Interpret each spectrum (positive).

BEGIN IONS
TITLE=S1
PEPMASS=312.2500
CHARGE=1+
312.251 999 C16H35NNaO3+ (precursor)
81.070 310 C6H9+
95.086 258 C7H11+
123.117 217
202.107 152
109.101 123 C8H13+
143.094 115
97.101 114 C7H13+
83.086 111 C6H11+
85.102 103 C6H13+
248.904 77
266.916 76
121.103 73
107.087 70 C8H11+
84.082 58 C5H10N+
145.051 58
135.118 58
216.124 45
270.245 33
277.218 33
210.923 32
102.092 30 C5H12NO+
93.071 30 C7H9+
192.913 29
91.055 29 C7H7+
295.229 27
189.115 27
161.098 26
END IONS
Ion C16H35NNaO3+, likely [M+Na]+ of C16H35NO3; structure open. This ion alone may not settle the call. (p = 0.72). Retention 294 s.

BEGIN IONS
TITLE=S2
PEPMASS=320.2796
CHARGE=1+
320.279 999 C17H38NO4+ (precursor)
140.038 829
302.268 747 C17H36NO3+ (H2O lost)
90.055 286 C3H8NO2+
284.258 252 C17H34NO2+ (2 H2O lost)
303.273 180
95.086 128 C7H11+
81.070 117 C6H9+
123.118 101
266.248 100 C17H32NO+ (3 H2O lost)
202.108 94
109.102 77
97.102 61 C7H13+
83.086 57 C6H11+
236.241 49
143.095 36
END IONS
Ion C17H38NO4+, likely [M+H]+ of C17H37NO4; structure open. (p = 0.76). Retention 292 s.
Structure candidates for C17H37NO4 [M+H]+, most likely first: CCCCCCCCCCCCC(O)C(O)C(N)(CO)CO (in silico) 12%; something else 88%

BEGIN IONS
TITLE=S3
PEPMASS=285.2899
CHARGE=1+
240.232 999 C15H30NO+ (C2H7N lost)
285.290 648 C17H37N2O+ (precursor)
241.236 204
END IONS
Likely N-[3-(Dimethylamino)propyl]dodecanamide, CCCCCCCCCCCC(=O)NCCCN(C)C or a close isomer (C17H36N2O, [M+H]+). (p = 0.90). Retention 297 s.
Structure candidates for C17H36N2O [M+H]+, most likely first: N-[3-(Dimethylamino)propyl]dodecanamide, CCCCCCCCCCCC(=O)NCCCN(C)C 90%; something else 10%

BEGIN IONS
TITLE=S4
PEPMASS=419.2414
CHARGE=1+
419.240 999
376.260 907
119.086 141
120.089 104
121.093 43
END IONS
Best ion formula, uncertain: C22H36NaO6+. This ion alone may not settle the call. Retention 301 s.

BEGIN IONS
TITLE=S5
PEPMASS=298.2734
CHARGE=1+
135.080 999 C9H11O+
280.263 693 C18H34NO+ (H2O lost)
107.086 557 C8H11+
129.055 464
133.065 317
83.049 297 C5H7O+
111.044 285 C6H7O2+
85.028 228 C4H5O2+
147.065 217
281.267 192
134.068 192
95.086 191 C7H11+
298.274 185 C18H36NO2+ (precursor)
165.076 160
81.070 144 C6H9+
83.086 116 C6H11+
97.101 116 C7H13+
109.101 102 C8H13+
250.253 95 C17H32N+ (CH4O2 lost)
103.039 94
87.044 94 C4H7O2+
121.102 89
136.084 86
119.085 81 C9H11+
240.232 66 C15H30NO+ (C3H6O lost)
99.044 66 C5H7O2+
123.117 64
278.247 61
END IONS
The ion is C18H36NO2+. A better scan would help confirm this. (p = 0.95). Retention 304 s.

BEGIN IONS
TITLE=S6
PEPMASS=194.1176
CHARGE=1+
194.118 999 C11H16NO2+ (precursor)
135.044 500 C8H7O2+ (C3H9N lost)
89.060 129
113.964 97
131.974 77
135.117 67
138.066 60
136.047 48
107.049 32 C7H7O+ (C4H9NO lost)
133.086 30
107.087 21 C8H11+ (C3H5NO2 lost)
95.087 21 C7H11+ (C4H5NO2 lost)
END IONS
The ion is C11H16NO2+. A better scan would help confirm this. (p = 0.97). Retention 293 s.

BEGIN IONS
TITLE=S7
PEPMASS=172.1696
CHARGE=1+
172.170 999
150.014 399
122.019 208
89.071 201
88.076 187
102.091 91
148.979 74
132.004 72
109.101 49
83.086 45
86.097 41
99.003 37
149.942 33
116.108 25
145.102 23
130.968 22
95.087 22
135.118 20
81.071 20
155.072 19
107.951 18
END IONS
The ion is C10H22NO+. Retention 294 s.

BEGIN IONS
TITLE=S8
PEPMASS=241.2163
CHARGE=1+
95.086 999 C7H11+
109.101 918 C8H13+
81.070 809 C6H9+
83.086 695 C6H11+
121.101 598
97.101 558 C7H13+
200.201 472
205.195 471 C15H25+ (2 H2O lost)
123.117 465
135.117 451
189.164 448 C14H21+ (CH8O2 lost)
149.134 402
107.087 380
93.070 353 C7H9+
142.161 300
97.066 298 C6H9O+
207.178 269
133.103 236
209.063 234
111.118 232
111.082 222
125.098 215
223.210 205
163.150 201
147.119 190
85.102 165 C6H13+
241.219 161 C15H29O2+ (precursor)
186.223 149
END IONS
Ion C15H29O2+, likely [M+H]+ of C15H28O2; structure open. (p = 0.85). Retention 292 s.

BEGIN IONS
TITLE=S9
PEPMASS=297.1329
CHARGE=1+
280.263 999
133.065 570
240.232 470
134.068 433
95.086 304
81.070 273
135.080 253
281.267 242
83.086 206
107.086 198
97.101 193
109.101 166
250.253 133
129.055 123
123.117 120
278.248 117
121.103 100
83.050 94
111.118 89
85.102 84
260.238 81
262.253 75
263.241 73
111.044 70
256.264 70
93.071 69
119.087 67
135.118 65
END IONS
The ion is C15H21O6+. Retention 299 s.

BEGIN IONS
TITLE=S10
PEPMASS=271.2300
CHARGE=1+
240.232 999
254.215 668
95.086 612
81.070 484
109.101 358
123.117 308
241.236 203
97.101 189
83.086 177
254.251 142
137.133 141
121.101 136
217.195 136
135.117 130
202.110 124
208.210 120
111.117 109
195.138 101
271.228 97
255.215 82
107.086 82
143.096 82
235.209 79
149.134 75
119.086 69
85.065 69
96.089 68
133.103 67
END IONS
Not annotated. Retention 289 s.

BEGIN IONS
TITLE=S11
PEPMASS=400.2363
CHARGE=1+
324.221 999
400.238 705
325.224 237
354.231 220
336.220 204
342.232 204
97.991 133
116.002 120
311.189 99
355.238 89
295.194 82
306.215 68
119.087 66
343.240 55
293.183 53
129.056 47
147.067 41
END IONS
Mass differences fit CH2O2 to 354.231, CH2O2 + H2O to 336.220. Retention 301 s.

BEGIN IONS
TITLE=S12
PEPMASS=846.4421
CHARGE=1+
119.085 999 C9H11+
135.080 311 C9H11O+
415.211 180 C24H31O6+
120.089 98
281.138 55 C15H21O5+
107.085 51 C8H11+
416.215 46
END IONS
Best ion formula, uncertain: C48H64NO12+. This ion alone may not settle the call. (p = 0.67). Retention 304 s.

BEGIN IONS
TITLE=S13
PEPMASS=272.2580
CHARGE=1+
272.258 999 C16H34NO2+ (precursor)
104.071 228 C4H10NO2+
254.248 203 C16H32NO+ (H2O lost)
95.086 167 C7H11+
81.070 142 C6H9+
240.232 139 C15H30NO+ (CH4O lost)
109.101 122 C8H13+
123.117 112
202.110 52
97.102 52 C7H13+
241.239 51
135.118 50
217.199 50
83.086 45 C6H11+
102.092 39 C5H12NO+
163.150 39
195.141 38
121.103 37
143.096 36
256.267 35
149.134 33
255.255 33
85.102 33 C6H13+
85.066 32 C5H9O+
88.077 30 C4H10NO+
207.213 30
191.181 29
119.087 29
END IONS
Best ion formula, uncertain: C16H34NO2+. (p = 0.80). Retention 301 s.

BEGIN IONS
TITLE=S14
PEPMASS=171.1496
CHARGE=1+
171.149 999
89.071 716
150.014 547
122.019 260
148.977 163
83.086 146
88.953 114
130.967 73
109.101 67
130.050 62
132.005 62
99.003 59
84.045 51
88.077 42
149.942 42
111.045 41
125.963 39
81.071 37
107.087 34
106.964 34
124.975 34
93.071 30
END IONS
Best ion formula, uncertain: C9H19N2O+. This spectrum alone may not be enough to confirm it. Retention 299 s.

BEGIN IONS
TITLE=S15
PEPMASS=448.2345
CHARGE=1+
133.065 999 C9H9O+
297.133 235 C15H21O6+
392.103 177
409.175 153
119.086 105 C9H11+
134.068 105
279.122 68 C15H19O5+
120.090 64
162.032 62
250.177 56
393.107 52
83.050 50 C5H7O+
135.081 49 C9H11O+
336.040 48
151.076 44 C9H11O2+
298.136 42
81.034 42 C5H5O+
END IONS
Ion C24H34NO7+, likely [M+NH4]+ of C24H30O7; structure open. (p = 0.87). Retention 302 s.

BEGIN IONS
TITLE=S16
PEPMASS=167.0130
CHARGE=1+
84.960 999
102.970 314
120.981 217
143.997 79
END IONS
Likely inorganic or metal-containing ion. (p = 0.80). Retention 300 s.

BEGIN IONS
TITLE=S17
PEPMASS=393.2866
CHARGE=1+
376.260 999 C21H34N3O3+ (NH3 lost)
377.263 293
371.144 243
302.186 58
372.147 43
END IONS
Tentatively CC(C)(C)C(=O)Nc1cc(NC(=O)C(C)(C)C)cc(NC(=O)C(C)(C)C)c1 (C21H33N3O3, [M+NH4]+). Likely class: Benzene and substituted derivatives. (p = 0.64). Retention 298 s.
Structure candidates for C21H33N3O3 [M+NH4]+, most likely first: CC(C)(C)C(=O)Nc1cc(NC(=O)C(C)(C)C)cc(NC(=O)C(C)(C)C)c1 64%; N-[3,5-bis(2-methylbutanoylamino)phenyl]-2-methylbutanamide, CCC(C)C(=O)Nc1cc(NC(=O)C(C)CC)cc(NC(=O)C(C)CC)c1 5%; something else 31%

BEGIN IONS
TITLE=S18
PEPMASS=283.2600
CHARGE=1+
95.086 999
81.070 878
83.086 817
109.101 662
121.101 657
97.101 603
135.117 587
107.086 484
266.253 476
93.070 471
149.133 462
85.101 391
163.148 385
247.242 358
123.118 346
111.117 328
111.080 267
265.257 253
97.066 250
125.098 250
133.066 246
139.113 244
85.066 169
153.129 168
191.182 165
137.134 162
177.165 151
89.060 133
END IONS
Low-mass fragments fit 83.086 C6H11+, 81.070 C6H9+. Retention 289 s.

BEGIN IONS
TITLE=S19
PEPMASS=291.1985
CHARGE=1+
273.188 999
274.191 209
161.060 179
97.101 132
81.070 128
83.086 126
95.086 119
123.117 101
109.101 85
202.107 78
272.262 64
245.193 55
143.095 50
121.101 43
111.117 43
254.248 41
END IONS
Mass differences fit H2O to 273.188. Candidate ion formulas, none certain: C15H31O3S+, score 0.58. Top candidate: [M+H]+ of C15H30O3S. Under C15H31O3S+: fragments: 273.188 C15H29O2S+, 245.193 C14H29OS+, 111.117 C8H15+, 109.101 C8H13+, 97.101 C7H13+, 95.086 C7H11+, 83.086 C6H11+, 81.070 C6H9+. Retention 292 s.

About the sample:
Listed for the study as a whole: Homo sapiens, Propionibacterium acnes
MS platform: Q Exactive
Study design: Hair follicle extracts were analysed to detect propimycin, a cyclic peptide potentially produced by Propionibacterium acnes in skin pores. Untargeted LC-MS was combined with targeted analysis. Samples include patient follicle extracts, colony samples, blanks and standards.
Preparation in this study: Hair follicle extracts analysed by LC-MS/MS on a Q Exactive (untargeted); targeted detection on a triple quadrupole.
Project: hair follicles propimycin detection
Tags: skin, hair follicles, antibiotics, propimycin, cyclic peptide
